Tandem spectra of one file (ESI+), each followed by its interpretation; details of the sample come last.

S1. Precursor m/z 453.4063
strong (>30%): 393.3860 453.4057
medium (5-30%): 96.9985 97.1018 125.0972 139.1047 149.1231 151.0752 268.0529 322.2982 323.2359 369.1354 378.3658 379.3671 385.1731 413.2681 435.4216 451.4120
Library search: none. No confident formula. Precursor loses C2H4O2 to 393.3860. Low-mass fragments fit 97.1018 C7H13+. RT 8.0 min.

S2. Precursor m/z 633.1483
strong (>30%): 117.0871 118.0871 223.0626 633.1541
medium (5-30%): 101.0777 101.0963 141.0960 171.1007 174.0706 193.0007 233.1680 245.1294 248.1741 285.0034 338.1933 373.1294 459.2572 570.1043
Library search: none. No confident formula. Low-mass fragments fit 118.0871 C5H12NO2+. RT 8.0 min.

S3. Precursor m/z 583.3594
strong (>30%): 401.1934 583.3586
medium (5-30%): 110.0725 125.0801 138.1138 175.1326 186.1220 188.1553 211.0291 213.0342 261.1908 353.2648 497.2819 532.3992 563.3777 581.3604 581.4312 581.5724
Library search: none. No confident formula. RT 8.2 min.

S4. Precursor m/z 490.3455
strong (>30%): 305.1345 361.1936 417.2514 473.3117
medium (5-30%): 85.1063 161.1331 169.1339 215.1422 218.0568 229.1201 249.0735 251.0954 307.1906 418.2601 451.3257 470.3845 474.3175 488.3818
Ion formula probably C31H44N3O2+. A better scan would help confirm this. RT 8.3 min.

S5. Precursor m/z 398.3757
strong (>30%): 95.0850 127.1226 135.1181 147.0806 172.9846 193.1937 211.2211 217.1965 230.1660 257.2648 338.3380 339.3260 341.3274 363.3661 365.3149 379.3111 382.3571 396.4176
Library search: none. No confident formula. Low-mass fragments fit 127.1226 C7H15N2+, 95.0850 C7H11+. RT 8.4 min.

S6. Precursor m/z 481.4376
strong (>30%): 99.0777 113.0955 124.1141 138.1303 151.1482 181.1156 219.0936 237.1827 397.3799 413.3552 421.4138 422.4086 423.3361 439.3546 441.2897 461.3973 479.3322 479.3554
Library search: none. No confident formula. Precursor loses C2H4O2 to 421.4138. Low-mass fragments fit 151.1482 C11H19+. RT 8.4 min.

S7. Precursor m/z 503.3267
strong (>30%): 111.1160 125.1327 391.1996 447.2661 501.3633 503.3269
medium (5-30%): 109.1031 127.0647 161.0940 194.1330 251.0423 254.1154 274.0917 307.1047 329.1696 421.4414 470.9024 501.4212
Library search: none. No confident formula. Low-mass fragments fit 125.1327 C9H17+, 111.1160 C8H15+. RT 8.5 min.

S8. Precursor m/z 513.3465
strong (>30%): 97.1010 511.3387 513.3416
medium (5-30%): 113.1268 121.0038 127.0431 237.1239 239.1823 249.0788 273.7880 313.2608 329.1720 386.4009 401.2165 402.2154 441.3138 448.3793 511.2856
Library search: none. No confident formula. Low-mass fragments fit 97.1010 C7H13+. RT 8.6 min.

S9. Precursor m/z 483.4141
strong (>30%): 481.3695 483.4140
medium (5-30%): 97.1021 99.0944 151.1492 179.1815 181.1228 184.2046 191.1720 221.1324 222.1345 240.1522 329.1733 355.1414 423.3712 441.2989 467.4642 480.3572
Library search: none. No confident formula. Low-mass fragments fit 151.1492 C11H19+, 97.1021 C7H13+. RT 8.6 min.

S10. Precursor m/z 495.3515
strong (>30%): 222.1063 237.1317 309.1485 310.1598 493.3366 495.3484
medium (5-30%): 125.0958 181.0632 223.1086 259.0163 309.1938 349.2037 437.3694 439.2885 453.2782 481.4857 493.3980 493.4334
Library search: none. No confident formula. Precursor loses C4H8 to 439.2885. RT 8.6 min.

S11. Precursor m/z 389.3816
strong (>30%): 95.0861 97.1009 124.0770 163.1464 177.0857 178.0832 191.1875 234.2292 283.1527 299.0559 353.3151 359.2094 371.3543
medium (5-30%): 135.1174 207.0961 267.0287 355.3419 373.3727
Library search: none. No confident formula. Low-mass fragments fit 135.1174 C10H15+, 97.1009 C7H13+, 95.0861 C7H11+. RT 8.7 min.

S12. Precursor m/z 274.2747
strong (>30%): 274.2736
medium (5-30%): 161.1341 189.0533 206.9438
Ion formula probably C16H36NO2+. RT 8.9 min.

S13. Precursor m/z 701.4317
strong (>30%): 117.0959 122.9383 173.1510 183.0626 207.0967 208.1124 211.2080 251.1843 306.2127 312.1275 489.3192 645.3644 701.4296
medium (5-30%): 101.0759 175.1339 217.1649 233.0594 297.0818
Ion formula probably C42H63NaO5P+. Another ion of the same compound would help confirm this. RT 8.9 min.

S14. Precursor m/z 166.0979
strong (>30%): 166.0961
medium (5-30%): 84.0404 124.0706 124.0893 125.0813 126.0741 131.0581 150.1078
Ion formula probably C8H12N3O+. A better scan would help confirm this. RT 9.0 min.

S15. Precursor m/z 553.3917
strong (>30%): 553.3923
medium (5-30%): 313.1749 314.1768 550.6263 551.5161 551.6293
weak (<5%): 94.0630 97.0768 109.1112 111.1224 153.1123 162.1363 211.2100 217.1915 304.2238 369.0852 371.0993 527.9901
Ion formula probably C30H58NaO5S+. A better scan would help confirm this. RT 9.0 min.

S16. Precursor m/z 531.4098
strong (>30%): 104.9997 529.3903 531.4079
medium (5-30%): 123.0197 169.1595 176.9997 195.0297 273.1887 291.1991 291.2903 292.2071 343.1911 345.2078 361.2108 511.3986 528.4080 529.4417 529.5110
Ion formula probably C30H59O5S+. RT 9.1 min.

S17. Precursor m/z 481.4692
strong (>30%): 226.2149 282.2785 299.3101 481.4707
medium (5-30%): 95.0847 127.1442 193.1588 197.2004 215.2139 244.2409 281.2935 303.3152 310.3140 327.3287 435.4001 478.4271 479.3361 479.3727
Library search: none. No confident formula. RT 9.1 min.

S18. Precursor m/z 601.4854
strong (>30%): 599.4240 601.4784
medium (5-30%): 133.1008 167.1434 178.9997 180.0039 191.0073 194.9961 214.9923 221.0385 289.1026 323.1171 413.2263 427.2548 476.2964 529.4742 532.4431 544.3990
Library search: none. No confident formula. Low-mass fragments fit 167.1434 C11H19O+, 133.1008 C10H13+. RT 9.1 min.

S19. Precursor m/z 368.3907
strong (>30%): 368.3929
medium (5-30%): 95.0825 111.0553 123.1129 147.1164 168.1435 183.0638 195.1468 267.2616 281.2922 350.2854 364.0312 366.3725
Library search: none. No confident formula. Low-mass fragments fit 147.1164 C11H15+, 111.0553 C5H7N2O+. RT 9.1 min.

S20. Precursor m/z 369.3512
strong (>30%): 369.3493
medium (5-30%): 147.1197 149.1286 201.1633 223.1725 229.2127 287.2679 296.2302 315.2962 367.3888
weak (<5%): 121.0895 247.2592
The ion is C27H45+. A better scan would help confirm this. RT 9.5 min.

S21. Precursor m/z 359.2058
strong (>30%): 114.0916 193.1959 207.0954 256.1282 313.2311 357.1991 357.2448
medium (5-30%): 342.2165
Ion formula probably C14H27N6O5+. Possibly formed in the source. RT 9.6 min.

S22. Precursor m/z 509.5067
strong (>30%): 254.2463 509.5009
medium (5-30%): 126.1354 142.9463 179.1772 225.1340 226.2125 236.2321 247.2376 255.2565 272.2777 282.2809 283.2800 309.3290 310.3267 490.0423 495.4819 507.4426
The ion is C32H65N2O2+. A better scan would help confirm this. RT 9.7 min.

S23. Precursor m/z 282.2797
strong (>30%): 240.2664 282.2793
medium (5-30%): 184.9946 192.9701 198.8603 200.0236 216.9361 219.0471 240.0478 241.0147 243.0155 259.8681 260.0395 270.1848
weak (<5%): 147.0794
The ion is C18H36NO+. RT 10.0 min.

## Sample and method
Source: Homo sapiens
Mass spectrometer: maXis
Preparation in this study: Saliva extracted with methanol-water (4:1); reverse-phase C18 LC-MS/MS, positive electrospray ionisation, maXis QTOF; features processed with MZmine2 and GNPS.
Method: C18 reverse phase, ESI positive, maXis
Material: saliva
Dentition stage: Mixed
Extract: methanol-water (4:1)
Clinical group: healthy, caries free
Data set: Children Saliva
Keywords: Saliva Childhood Caries Health
Repository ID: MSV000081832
